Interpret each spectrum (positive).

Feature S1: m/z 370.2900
peaks = [(142.0855, 1000, "C7H12NO2+"), (370.2937, 758, "precursor"), (326.2436, 721), (114.0903, 641, "C6H12NO+"), (213.1597, 620), (202.1911, 368), (185.1644, 317), (327.2472, 125), (227.1752, 91), (301.2591, 88), (116.0696, 85, "C5H10NO2+"), (214.1634, 82), (103.1220, 81), (143.0884, 73), (188.0712, 51), (186.1683, 49), (229.1532, 47), (264.2164, 44, "C13H30NO4+")]
ID: Ion formula probably C21H40NO4+. Estimated probability 0.72. Retention time: 5.4 min.

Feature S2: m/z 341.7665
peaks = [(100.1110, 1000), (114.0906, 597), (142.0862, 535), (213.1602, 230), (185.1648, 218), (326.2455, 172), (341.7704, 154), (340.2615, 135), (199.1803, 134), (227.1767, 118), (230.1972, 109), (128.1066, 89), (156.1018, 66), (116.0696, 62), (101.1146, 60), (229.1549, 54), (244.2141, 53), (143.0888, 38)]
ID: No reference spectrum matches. Formula: undetermined. By mass alone: 116.0696 C5H10NO2+, 100.1110 C6H14N+. Retention time: 5.3 min.

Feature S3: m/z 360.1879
peaks = [(114.0901, 1000, "C6H12NO+"), (142.0860, 578, "C7H12NO2+"), (213.1592, 377, "C11H21N2O2+"), (326.2433, 349), (185.1641, 230, "C10H21N2O+"), (263.1384, 202, "C14H19N2O3+ loss of C5H7NO"), (188.1757, 158), (116.0692, 114, "C5H10NO2+"), (316.1652, 108, "C17H22N3O3+ loss of C2H4O"), (120.0803, 104, "C8H10N+"), (214.1627, 78), (100.0744, 73, "C5H10NO+"), (327.2453, 68), (171.1482, 67, "C9H19N2O+"), (182.0483, 46), (115.0933, 45), (188.1426, 45, "C13H18N+"), (159.0919, 44, "C10H11N2+")]
ID: Ion formula probably C19H26N3O4+. This spectrum alone may not be enough to confirm it. Estimated probability 0.54. Retention time: 5.3 min.
Possible structures for C19H25N3O4 [M+H]+ (probability): Pro-Phe-Pro, O=C(NC(Cc1ccccc1)C(=O)N1CCCC1C(=O)O)C1CCCN1: 0.21 | Phe-Pro-Pro, NC(Cc1ccccc1)C(=O)N1CCCC1C(=O)N1CCCC1C(=O)O: 0.09 | none of these: 0.70

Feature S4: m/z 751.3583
peaks = [(263.1385, 1000), (751.3624, 993, "precursor"), (229.1544, 952, "C11H21N2O3+"), (489.2335, 805), (440.2497, 698), (261.1235, 511), (326.1707, 500), (265.1549, 417), (233.1287, 379), (360.1927, 375), (212.1032, 364), (197.1285, 361, "C10H17N2O2+"), (136.0750, 345, "C8H10NO+"), (732.3893, 329), (169.1332, 302, "C9H17N2O+"), (166.0866, 292, "C9H12NO2+"), (326.2068, 284), (490.2375, 273)]
ID: Tentatively CC(C)C(NC(=O)C1CCCN1C(=O)C(N)Cc1ccc(O)cc1)C(=O)NC(CCC(=O)O)C(=O)N1CCCC1C(=O)NC(Cc1ccccc1)C(=O)O or a related isomer (C38H50N6O10, [M+H]+). Likely class: Carboxylic acids and derivatives. A better scan would help confirm this. Estimated probability 0.69. Retention time: 5.4 min.
Possible structures for C38H50N6O10 [M+H]+ (probability): CC(C)C(NC(=O)C1CCCN1C(=O)C(N)Cc1ccc(O)cc1)C(=O)NC(CCC(=O)O)C(=O)N1CCCC1C(=O)NC(Cc1ccccc1)C(=O)O: 0.69 | none of these: 0.31

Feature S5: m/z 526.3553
peaks = [(215.1389, 1000, "C10H19N2O3+"), (199.1441, 336, "C10H19N2O2+"), (171.1489, 224, "C9H19N2O+"), (328.2228, 135, "C16H30N3O4+"), (229.1544, 127, "C11H21N2O3+"), (216.1416, 100), (183.1490, 71, "C10H19N2O+"), (211.1437, 69, "C11H19N2O2+"), (116.0703, 59, "C5H10NO2+"), (312.2282, 48, "C16H30N3O3+"), (120.0800, 34), (200.1476, 33), (217.1340, 32), (326.2079, 27), (245.1283, 27), (159.0918, 26), (169.1335, 23), (172.1520, 22)]
ID: Ion formula probably C26H48N5O6+. Estimated probability 0.51. Retention time: 5.4 min.

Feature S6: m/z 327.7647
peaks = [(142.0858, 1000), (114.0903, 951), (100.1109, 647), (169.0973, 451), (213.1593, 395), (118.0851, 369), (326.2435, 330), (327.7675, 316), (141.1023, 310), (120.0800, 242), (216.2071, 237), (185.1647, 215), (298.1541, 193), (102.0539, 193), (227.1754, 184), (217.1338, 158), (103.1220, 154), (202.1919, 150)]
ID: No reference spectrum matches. Formula: undetermined. By mass alone: 118.0851 C5H12NO2+, 103.1220 C5H15N2+, 102.0539 C4H8NO2+, 100.1109 C6H14N+. Retention time: 5.2 min.

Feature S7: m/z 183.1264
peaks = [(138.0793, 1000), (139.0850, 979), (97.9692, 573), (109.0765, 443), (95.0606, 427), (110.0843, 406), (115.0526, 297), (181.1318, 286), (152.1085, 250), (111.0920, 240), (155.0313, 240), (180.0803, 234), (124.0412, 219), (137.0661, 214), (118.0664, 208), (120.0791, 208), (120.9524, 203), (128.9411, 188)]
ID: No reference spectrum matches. Formula: undetermined. By mass alone: 111.0920 C6H11N2+, 109.0765 C6H9N2+, 95.0606 C5H7N2+. Retention time: 5.4 min.

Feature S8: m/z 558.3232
peaks = [(360.1914, 1000, "C19H26N3O4+"), (263.1389, 500), (361.1946, 188), (326.2070, 114), (229.1545, 78, "C11H21N2O3+"), (264.1422, 67), (327.2102, 62), (171.1489, 53, "C9H19N2O+"), (126.0542, 47, "C6H8NO2+"), (199.1440, 40), (195.1127, 33), (362.1971, 26), (230.1581, 23), (98.0590, 21), (167.1176, 16), (166.0864, 12), (328.2128, 12), (296.1970, 11)]
ID: Likely CC(C)C(N)C(=O)NC(C(=O)N1CCCC1C(=O)N1CCCC1C(=O)NC(Cc1ccccc1)C(=O)O)C(C)C or a close isomer (C29H43N5O6, [M+H]+). Likely class: Polypeptides. Estimated probability 0.78. Retention time: 5.4 min.
Possible structures for C29H43N5O6 [M+H]+ (probability): CC(C)C(N)C(=O)NC(C(=O)N1CCCC1C(=O)N1CCCC1C(=O)NC(Cc1ccccc1)C(=O)O)C(C)C: 0.78 | none of these: 0.22

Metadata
Species: Photorhabdus or Xenorhabdus
MS platform: impact
Preparation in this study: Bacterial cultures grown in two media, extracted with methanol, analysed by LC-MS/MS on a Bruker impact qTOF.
Sample metadata: material: bacterial culture extract; method: Bruker impact qTOF LC-MS/MS; extract: methanol
Title: PhotoXeno Thai screen
Repository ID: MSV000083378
